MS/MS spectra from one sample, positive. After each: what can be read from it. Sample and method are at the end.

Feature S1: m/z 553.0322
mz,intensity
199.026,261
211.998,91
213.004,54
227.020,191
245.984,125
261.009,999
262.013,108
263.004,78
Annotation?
Formula candidates: C22H17O15S+ (100% of fragment height). Elutes at 9.0 min.

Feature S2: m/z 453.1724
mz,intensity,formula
72.080,18,
89.107,17,
109.027,15,C4H6NaO2+
141.103,21,
195.064,203,C8H12NaO4+
196.068,23,
281.101,350,
282.105,44,
367.137,93,
368.140,14,
453.173,999,precursor
What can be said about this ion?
Tentatively CC1CC(=O)OC(C)CC(=O)OC(C)CC(=O)OC(C)CC(=O)OC(C)CC(=O)O1 (C20H30O10, [M+Na]+). Likely class: Carboxylic acids and derivatives. Elutes at 9.9 min.
Structure candidates for C20H30O10 [M+Na]+, most likely first: CC1CC(=O)OC(C)CC(=O)OC(C)CC(=O)OC(C)CC(=O)OC(C)CC(=O)O1, p=0.51 | CCC1OC(=O)C(CC)OC(=O)C(CC)OC(=O)C(CC)OC(=O)C(CC)OC1=O, p=0.04 | something else, p=0.45

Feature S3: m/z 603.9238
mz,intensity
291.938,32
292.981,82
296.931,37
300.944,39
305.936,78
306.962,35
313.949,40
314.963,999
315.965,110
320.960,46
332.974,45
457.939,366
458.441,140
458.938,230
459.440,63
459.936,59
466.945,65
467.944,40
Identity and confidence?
Reads as inorganic or metal-containing ion. Elutes at 10.8 min.

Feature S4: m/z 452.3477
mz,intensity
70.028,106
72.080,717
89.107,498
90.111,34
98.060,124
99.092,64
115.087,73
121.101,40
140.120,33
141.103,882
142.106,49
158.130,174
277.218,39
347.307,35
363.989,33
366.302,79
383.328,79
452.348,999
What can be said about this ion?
Small ions: 115.087 C5H11N2O+, 99.092 C5H11N2+, 89.107 C4H13N2+, 72.080 C4H10N+, 70.028 C3H4NO+. Elutes at 9.8 min.

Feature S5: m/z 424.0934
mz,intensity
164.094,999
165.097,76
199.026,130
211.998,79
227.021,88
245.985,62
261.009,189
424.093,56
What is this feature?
Formula candidates: C15H22NO11S+ (100% of fragment height). Elutes at 6.8 min.

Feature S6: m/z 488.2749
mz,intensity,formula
81.070,57,
83.085,53,C6H11+
95.085,49,
97.101,90,C7H13+
107.085,44,
109.101,63,
120.967,437,
121.102,67,C9H13+
164.009,313,C2H8NNaO4P+
195.004,66,
325.275,338,
326.280,78,
445.233,219,C20H39NaO7P+ (C2H5N lost)
488.275,999,precursor
Identity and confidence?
The ion is C22H44NNaO7P+. Likely class: Glycerophospholipids. Elutes at 11.3 min.

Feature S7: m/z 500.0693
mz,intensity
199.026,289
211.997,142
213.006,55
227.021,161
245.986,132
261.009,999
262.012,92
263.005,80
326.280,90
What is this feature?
Formula candidates: C19H18NO15+ (92% of fragment height). Elutes at 11.6 min.

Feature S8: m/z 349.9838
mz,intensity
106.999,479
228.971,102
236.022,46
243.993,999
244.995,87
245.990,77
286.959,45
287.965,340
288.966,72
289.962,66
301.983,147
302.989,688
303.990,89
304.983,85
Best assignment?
Losses from the precursor: CH4S to 301.983. Formula candidates: C10H8NO11S+ (96% of fragment height). Elutes at 10.7 min.

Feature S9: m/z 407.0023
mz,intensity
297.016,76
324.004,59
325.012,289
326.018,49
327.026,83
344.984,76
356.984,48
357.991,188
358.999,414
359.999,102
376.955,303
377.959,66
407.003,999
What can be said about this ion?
Losses from the precursor: CH4S to 358.999. Formula candidates: C16H11N2O7S2+ (100% of fragment height). Elutes at 14.0 min.

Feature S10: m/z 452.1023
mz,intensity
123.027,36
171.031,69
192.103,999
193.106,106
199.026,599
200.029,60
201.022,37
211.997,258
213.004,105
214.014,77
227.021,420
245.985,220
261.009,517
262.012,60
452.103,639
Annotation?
Formula candidates: C20H22NO9S+ (100% of fragment height). Elutes at 7.1 min.

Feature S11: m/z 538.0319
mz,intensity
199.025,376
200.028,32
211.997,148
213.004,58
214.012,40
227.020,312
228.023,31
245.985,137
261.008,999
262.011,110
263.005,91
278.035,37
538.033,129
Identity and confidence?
Formula candidates: C21H16NO14S+ (100% of fragment height). Elutes at 8.3 min.

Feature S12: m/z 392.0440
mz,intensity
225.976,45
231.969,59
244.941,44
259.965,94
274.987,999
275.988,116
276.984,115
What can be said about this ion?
Reads as inorganic or metal-containing ion. Elutes at 9.0 min.

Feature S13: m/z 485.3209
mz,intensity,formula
81.069,91,C6H9+
84.080,69,C5H10N+
116.107,999,C6H14NO+
117.111,50,
123.117,166,C9H15+
142.123,77,C8H16NO+
485.322,610,precursor
What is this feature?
Best ion formula, uncertain: C25H45N2O7+. Elutes at 8.7 min.

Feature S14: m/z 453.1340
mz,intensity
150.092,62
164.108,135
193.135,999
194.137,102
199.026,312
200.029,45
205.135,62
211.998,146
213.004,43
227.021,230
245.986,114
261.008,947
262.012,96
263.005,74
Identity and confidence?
Formula candidates: C20H25N2O8S+ (100% of fragment height). Elutes at 12.0 min.

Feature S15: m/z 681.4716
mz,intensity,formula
119.086,999,C9H11+
120.089,108,
681.471,152,precursor
What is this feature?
Best ion formula, uncertain: C42H65O7+. This ion alone may not settle the call. Elutes at 20.3 min.

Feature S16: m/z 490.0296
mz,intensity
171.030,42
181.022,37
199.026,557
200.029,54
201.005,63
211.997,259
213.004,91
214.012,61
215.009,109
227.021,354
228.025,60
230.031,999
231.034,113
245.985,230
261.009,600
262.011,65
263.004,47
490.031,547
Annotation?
Formula candidates: C12H18N3O14P2+ (100% of fragment height). Elutes at 9.4 min.

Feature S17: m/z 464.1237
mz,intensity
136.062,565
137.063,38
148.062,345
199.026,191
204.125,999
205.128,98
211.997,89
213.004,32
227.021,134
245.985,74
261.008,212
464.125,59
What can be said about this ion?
Formula candidates: C18H26NO11S+ (97% of fragment height). Elutes at 8.8 min.

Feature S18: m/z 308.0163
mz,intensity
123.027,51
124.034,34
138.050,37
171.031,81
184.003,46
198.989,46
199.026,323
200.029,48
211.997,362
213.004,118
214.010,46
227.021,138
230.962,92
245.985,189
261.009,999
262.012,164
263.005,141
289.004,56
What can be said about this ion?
Tentatively CSc1c(O)c(SC)c(SC)c(O)c1CC(=O)O (C11H14O4S3, [M+H]+). Likely class: Phenols. The selected precursor is its M+1 isotope peak. Elutes at 7.5 min.

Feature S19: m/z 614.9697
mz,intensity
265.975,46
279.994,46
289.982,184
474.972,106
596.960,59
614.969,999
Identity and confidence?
Reads as inorganic or metal-containing ion. Elutes at 11.8 min.

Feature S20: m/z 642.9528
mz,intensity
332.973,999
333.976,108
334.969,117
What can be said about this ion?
Reads as inorganic or metal-containing ion. Elutes at 8.3 min.

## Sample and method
Species: Burkholderia
Acquired on: impact
Strain: Burkholderia cenocepacia J2315
Medium: LB
Extract: ethyl acetate
Time: 24 h
Data set: Burkholderia trimethoprim LB
Tags: Burkholderia, Trimethoprim
